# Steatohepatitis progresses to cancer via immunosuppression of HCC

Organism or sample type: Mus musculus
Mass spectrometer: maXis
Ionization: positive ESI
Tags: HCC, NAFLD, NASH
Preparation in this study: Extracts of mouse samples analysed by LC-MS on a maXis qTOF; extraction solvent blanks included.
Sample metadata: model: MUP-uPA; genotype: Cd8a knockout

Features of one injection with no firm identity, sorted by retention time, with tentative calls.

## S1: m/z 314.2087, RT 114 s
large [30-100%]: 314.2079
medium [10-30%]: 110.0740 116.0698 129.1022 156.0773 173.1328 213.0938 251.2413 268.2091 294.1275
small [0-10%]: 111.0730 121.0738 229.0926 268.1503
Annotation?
Ion formula probably C15H28N3O4+. A better scan would help confirm this.

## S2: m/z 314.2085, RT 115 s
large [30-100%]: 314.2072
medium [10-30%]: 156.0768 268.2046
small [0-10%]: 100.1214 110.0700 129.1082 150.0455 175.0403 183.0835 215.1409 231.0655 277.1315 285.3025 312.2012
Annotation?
Ion formula probably C15H28N3O4+. A better scan would help confirm this.

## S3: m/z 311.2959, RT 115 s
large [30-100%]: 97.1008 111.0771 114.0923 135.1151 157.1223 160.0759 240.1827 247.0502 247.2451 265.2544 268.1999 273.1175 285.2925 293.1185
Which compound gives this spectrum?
Mass differences fit C2H6O to 265.2544. Small ions: 97.1008 C7H13+. No confident formula. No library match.

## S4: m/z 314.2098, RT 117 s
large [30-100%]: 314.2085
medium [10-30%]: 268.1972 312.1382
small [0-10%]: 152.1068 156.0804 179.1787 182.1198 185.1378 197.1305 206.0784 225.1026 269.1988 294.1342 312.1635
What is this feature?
Composition C15H28N3O4+; not identified further. A better scan would help confirm this.

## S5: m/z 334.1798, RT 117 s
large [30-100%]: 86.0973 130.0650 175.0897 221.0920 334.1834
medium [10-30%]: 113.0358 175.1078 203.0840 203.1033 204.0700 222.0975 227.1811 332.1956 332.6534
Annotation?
Small ions: 86.0973 C5H12N+. Commonly read as 86.0973 (leucine or isoleucine immonium), though other structures fit. No confident formula. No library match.

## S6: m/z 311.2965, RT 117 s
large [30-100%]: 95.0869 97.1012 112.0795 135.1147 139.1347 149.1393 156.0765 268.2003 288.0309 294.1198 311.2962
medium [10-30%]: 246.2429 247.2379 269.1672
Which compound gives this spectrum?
Ion formula probably C20H39O2+. A better scan would help confirm this. Much of the strong signal is not assigned to this ion.

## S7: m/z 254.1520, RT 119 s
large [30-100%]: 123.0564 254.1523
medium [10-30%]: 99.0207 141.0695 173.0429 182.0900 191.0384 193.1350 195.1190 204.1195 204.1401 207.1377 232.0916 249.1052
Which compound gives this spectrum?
Ion formula probably C12H20N3O3+. A better scan would help confirm this.

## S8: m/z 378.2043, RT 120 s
large [30-100%]: 116.0698 [C5H10NO2+] 136.0754 [C8H10NO+] 263.1406 [C14H19N2O3+ loss of C5H9NO2] 279.1378 378.2024 [C19H28N3O5+ precursor]
medium [10-30%]: 137.0804 217.1371 246.1143 264.1379 [C18H18NO+ loss of CH10N2O4] 311.1965 [C16H27N2O4+ loss of C3HNO] 322.2158 355.1945 376.1830 376.2262
Best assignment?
Ion C19H28N3O5+, likely [M+H]+ of C19H27N3O5; structure open. Class: Carboxylic acids and derivatives. A better scan would help confirm this.
Chance of each structure for C19H27N3O5 [M+H]+: Val-Tyr-Pro, CC(C)C(N)C(=O)NC(Cc1ccc(O)cc1)C(=O)N1CCCC1C(=O)O: 11% | Tyr-Val-Pro, CC(C)C(NC(=O)C(N)Cc1ccc(O)cc1)C(=O)N1CCCC1C(=O)O: 4% | not listed: 85%

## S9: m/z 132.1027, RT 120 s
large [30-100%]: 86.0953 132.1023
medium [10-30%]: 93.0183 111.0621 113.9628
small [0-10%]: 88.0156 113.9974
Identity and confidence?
Composition C6H14NO2+; not identified further. A better scan would help confirm this.

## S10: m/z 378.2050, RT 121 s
large [30-100%]: 136.0761 [C8H10NO+] 263.1397 [C14H19N2O3+ loss of C5H9NO2] 279.1371 378.2020 [C19H28N3O5+ precursor]
medium [10-30%]: 116.0692 [C5H10NO2+] 217.1384 355.2017 361.1755 [C19H25N2O5+ loss of NH3]
small [0-10%]: 217.0417 264.1476 [C17H18N3+ loss of C2H10O5] 280.1361 331.1035 358.1391 360.1996
What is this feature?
Ion formula probably C19H28N3O5+. A better scan would help confirm this.
Chance of each structure for C19H27N3O5 [M+H]+: Val-Tyr-Pro, CC(C)C(N)C(=O)NC(Cc1ccc(O)cc1)C(=O)N1CCCC1C(=O)O: 24% | Tyr-Val-Pro, CC(C)C(NC(=O)C(N)Cc1ccc(O)cc1)C(=O)N1CCCC1C(=O)O: 3% | not listed: 73%

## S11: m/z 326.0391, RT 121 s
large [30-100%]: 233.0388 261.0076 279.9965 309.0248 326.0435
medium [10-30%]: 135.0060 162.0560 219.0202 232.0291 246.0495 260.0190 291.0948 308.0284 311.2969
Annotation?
Mass differences fit H2O to 308.0284, C2H6O to 279.9965. No confident formula. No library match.

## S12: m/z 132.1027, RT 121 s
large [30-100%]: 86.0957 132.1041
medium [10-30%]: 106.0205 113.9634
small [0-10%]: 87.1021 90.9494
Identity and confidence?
Small ions: 86.0957 C5H12N+. Commonly read as 86.0957 (leucine or isoleucine immonium), though other structures fit. Ranked ion formulas (unconfirmed): C6H14NO2+, score 0.26. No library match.

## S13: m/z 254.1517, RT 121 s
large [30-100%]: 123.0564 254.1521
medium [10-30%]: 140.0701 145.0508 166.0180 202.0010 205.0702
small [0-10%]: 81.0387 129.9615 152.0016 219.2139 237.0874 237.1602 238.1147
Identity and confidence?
Ion formula probably C12H20N3O3+. A better scan would help confirm this.

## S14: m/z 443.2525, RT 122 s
large [30-100%]: 443.2515 [C20H35N4O7+ precursor]
medium [10-30%]: 116.0711 [C5H10NO2+] 181.1337 [C10H17N2O+] 227.1086 [C15H15O2+]
small [0-10%]: 136.0776 141.1044 211.1130 [C15H15O+] 228.1095 228.1342 [C10H18N3O3+] 245.1110 328.1865 [C15H26N3O5+ loss of C5H9NO2] 425.2447 441.2193 441.2654
Best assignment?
Ion formula probably C20H35N4O7+. A better scan would help confirm this.

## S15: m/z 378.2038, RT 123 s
large [30-100%]: 136.0761 [C8H10NO+] 263.1405 [C14H19N2O3+ loss of C5H9NO2] 279.1355 [C14H19N2O4+ loss of C5H9NO] 378.2042 [C19H28N3O5+ precursor]
medium [10-30%]: 116.0695 [C5H10NO2+] 264.1430
small [0-10%]: 100.0751 [C5H10NO+] 147.0439 [C9H7O2+] 217.1372 235.1445 [C13H19N2O2+ loss of C6H9NO3] 246.1165 280.1369 335.1682 355.1895
Annotation?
Tentatively Val-Tyr-Pro, CC(C)C(N)C(=O)NC(Cc1ccc(O)cc1)C(=O)N1CCCC1C(=O)O or a related isomer (C19H27N3O5, [M+H]+).
Chance of each structure for C19H27N3O5 [M+H]+: Val-Tyr-Pro, CC(C)C(N)C(=O)NC(Cc1ccc(O)cc1)C(=O)N1CCCC1C(=O)O: 13% | NCCCCC(=O)NC(Cc1ccc(O)cc1)C(=O)N1CCCC1C(=O)O (in silico): 11% | Tyr-Val-Pro, CC(C)C(NC(=O)C(N)Cc1ccc(O)cc1)C(=O)N1CCCC1C(=O)O: 7% | not listed: 69%
